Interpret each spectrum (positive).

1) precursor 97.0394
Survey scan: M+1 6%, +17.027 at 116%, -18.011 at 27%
41.0831 3; 42.1391 3; 44.1670 3; 46.5402 3; 48.0826 4
69.0446 25 = C3H5N2+ (loss of CO); 85.1407 4; 97.0395 100 = precursor
ID: Ion C4H5N2O+, likely [M+H]+ of C4H4N2O; structure open. A better scan would help confirm this. Elutes at 1.4 min. Collision energy 50.
Structure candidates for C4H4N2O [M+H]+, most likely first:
  1H-imidazole-5-carbaldehyde, O=Cc1cnc[nH]1, p=0.44
  none of these, p=0.56

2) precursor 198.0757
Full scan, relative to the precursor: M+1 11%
51.0082 35 = H3O3+; 57.0885 36; 70.0795 34; 92.0494 100 = C6H6N+; 138.0550 47 = C7H8NO2+ (loss of C2H4O2)
152.0705 64 = C8H10NO2+ (loss of CH2O2)
ID: Ion C9H12NO4+, likely [M+H]+ of C9H11NO4; structure open. Elutes at 1.4 min. Collision energy 50.

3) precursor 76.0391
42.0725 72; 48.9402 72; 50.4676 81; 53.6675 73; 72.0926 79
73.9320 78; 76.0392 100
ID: Best ion formula, uncertain: C2H6NO2+. Much of the strong signal is not assigned to this ion. Elutes at 1.4 min. Collision energy 50.

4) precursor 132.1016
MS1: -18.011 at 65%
42.7131 12; 61.1688 14; 86.0964 100 = C5H12N+ (loss of CH2O2); 88.0755 18 = C4H10NO+ (loss of C2H4O)
ID: Ion C6H14NO2+, likely [M+H]+ of C6H13NO2; structure open. A better scan would help confirm this. Elutes at 1.4 min. Collision energy 50.
Structure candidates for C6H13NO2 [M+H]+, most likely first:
  Isoleucine, CCC(C)C(N)C(=O)O, p=0.13
  Leucine, CC(C)CC(N)C(=O)O, p=0.04
  none of these, p=0.83

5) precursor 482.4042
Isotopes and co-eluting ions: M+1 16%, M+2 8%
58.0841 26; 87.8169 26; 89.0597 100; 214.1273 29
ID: Ion C25H56NO7+, likely [M+NH4]+ of C25H52O7; structure open. A better scan would help confirm this. Elutes at 1.4 min. Collision energy 50.
Structure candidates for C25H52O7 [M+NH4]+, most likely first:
  CCCCCCCCCCCCCOCCOCCOCCOCCOCCOCCO, p=0.46
  CC(C)CCCCCCCCCCOCCOCCOCCOCCOCCOCCO, p=0.03
  none of these, p=0.51

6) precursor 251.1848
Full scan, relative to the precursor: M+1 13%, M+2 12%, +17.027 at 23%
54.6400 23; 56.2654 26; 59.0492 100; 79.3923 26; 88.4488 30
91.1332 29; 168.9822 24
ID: The ion is C12H27O5+. A better scan would help confirm this. Much of the strong signal is not assigned to this ion. Elutes at 1.4 min. Collision energy 50.

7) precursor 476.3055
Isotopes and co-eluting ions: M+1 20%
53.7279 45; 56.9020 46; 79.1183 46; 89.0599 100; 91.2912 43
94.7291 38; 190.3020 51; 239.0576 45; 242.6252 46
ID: [M+NH4]+ of C20H42O11; best candidate, uncertain: decaethylene glycol, OCCOCCOCCOCCOCCOCCOCCOCCOCCOCCO. Much of the strong signal is not assigned to this ion. Elutes at 1.4 min. Collision energy 50.

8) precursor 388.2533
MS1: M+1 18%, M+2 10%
89.0595 100 = C4H9O2+; 106.0495 47; 124.9949 41; 133.0865 56 = C6H13O3+; 170.8432 43
357.8485 42; 385.8134 44
ID: Best ion formula, uncertain: C16H38NO9+. Elutes at 1.4 min. Collision energy 50.

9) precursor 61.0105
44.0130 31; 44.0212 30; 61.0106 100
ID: Best ion formula, uncertain: C2H5S+. This ion alone may not settle the call. Elutes at 1.4 min. Collision energy 50.

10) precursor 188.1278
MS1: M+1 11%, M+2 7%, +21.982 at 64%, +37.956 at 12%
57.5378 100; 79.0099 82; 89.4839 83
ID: The ion is C9H18NO3+. A better scan would help confirm this. Much of the strong signal is not assigned to this ion. Elutes at 1.4 min. Collision energy 50.

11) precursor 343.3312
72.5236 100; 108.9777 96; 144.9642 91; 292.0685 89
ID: Best ion formula, uncertain: C20H43N2O2+. Much of the strong signal is not assigned to this ion. The spectrum may be mixed. Elutes at 1.4 min. Collision energy 50.

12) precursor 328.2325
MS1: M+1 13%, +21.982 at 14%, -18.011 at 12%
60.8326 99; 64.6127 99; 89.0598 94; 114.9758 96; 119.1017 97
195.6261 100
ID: The ion is C14H34NO7+. A better scan would help confirm this. Much of the strong signal is not assigned to this ion. Elutes at 1.4 min. Collision energy 50.

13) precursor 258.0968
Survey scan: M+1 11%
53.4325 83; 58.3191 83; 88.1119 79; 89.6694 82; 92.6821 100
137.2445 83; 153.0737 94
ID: The ion is C11H16NO6+. A better scan would help confirm this. Much of the strong signal is not assigned to this ion. Elutes at 1.4 min. Collision energy 50.

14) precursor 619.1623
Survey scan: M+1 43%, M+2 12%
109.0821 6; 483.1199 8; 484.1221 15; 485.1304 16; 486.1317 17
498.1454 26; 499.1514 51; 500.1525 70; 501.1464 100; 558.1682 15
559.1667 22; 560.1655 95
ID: Formula candidates: C32H26F3N4O4S+, score 0.14. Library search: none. Elutes at 1.4 min. Collision energy 50.

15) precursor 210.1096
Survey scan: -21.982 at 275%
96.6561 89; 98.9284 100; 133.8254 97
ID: The ion is C9H17NNaO3+. This ion alone may not settle the call. Much of the strong signal is not assigned to this ion. Elutes at 1.4 min. Collision energy 50.

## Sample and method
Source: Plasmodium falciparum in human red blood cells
MS platform: Thermo Orbitrap Exploris 240
Time: 8 h
Strain: PfD7-GFP
Treatment: vehicle (DMSO)
Material: red blood cells
Health: infected
Run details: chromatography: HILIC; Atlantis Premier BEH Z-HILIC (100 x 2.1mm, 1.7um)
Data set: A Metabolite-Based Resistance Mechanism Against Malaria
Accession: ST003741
